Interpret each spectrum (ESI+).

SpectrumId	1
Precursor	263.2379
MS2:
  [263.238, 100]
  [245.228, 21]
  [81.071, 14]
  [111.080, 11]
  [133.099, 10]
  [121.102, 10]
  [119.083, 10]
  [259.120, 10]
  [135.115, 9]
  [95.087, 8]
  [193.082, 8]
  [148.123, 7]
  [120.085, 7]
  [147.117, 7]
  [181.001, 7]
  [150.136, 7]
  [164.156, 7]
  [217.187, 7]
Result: The ion is C18H31O+. RT 358 s.

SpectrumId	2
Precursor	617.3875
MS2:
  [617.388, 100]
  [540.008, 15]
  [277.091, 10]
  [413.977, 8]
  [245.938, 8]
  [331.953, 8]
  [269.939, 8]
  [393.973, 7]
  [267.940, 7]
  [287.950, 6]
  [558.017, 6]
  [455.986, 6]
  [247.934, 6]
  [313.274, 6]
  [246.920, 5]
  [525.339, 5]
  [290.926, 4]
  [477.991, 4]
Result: Best ion formula, uncertain: C30H58NaO11+. The call may need more than this one scan. RT 352 s.

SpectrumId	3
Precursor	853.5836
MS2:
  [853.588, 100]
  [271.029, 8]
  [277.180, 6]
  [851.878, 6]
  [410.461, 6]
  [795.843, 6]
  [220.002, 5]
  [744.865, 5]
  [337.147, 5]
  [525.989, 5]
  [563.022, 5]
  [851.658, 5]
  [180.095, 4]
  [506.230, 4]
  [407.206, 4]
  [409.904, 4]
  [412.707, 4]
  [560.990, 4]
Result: The ion is C42H86NaO15+. Another ion of the same compound would help confirm this. RT 355 s.

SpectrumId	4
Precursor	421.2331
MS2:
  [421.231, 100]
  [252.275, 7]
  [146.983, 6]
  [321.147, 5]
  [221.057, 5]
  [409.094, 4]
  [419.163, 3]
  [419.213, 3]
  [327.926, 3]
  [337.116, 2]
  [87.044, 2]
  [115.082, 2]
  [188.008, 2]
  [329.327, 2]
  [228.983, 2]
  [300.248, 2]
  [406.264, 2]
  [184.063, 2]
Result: Best ion formula, uncertain: C18H39NaO7P+. RT 357 s.

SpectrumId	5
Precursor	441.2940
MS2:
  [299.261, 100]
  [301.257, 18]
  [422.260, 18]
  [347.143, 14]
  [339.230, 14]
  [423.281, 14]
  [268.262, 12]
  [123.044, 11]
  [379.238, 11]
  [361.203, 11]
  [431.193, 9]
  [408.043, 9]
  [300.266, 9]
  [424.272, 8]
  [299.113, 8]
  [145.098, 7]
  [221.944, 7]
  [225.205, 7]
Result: Mass differences fit H2O to 423.281. Ranked ion formulas (unconfirmed): C23H41N2O6+ (score 0.11, explains 46%). RT 350 s.

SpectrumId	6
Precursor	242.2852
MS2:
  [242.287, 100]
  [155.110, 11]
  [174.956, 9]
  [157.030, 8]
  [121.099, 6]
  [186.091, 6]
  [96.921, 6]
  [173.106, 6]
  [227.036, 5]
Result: Best ion formula, uncertain: C16H36N+. RT 353 s.

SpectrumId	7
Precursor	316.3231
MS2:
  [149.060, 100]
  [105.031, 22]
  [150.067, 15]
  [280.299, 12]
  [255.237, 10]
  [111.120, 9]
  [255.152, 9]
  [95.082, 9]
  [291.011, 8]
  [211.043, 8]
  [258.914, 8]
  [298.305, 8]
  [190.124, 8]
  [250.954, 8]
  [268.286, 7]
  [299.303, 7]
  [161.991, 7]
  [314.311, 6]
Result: The ion is C19H42NO2+. This scan alone may not settle the call. RT 348 s.

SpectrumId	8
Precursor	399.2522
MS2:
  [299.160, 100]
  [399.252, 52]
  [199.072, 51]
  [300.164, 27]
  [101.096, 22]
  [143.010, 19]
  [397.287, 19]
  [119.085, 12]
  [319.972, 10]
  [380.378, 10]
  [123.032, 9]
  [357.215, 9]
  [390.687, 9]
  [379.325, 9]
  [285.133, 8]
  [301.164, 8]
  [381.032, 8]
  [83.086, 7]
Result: Likely Tri(butoxyethyl)phosphate, CCCCOCCOP(=O)(OCCOCCCC)OCCOCCCC or a close isomer (C18H39O7P, [M+H]+). Likely class: Organic phosphoric acids and derivatives. RT 357 s.
Possible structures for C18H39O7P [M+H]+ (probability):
  Tri(butoxyethyl)phosphate, CCCCOCCOP(=O)(OCCOCCCC)OCCOCCCC, p=0.69
  tris[1-(2-methylpropoxy)ethyl] phosphate, CC(C)COC(C)OP(=O)(OC(C)OCC(C)C)OC(C)OCC(C)C, p=0.07
  none of these, p=0.24
Peaks:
  83.086 C6H11+
  101.096 C6H13O+
  119.085 C9H11+
  143.010 C2H8O5P+
  199.072 C6H16O5P+
  299.160 C12H28O6P+
  399.252 C18H40O7P+ (precursor)

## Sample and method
Source: Homo sapiens
Instrument: impact
Clinical group: healthy
Extract: ethanol-water (9:1)
Time: day 12
Material: feces
Method: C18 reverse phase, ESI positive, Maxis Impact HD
Title: Malawi Legume Study
Repository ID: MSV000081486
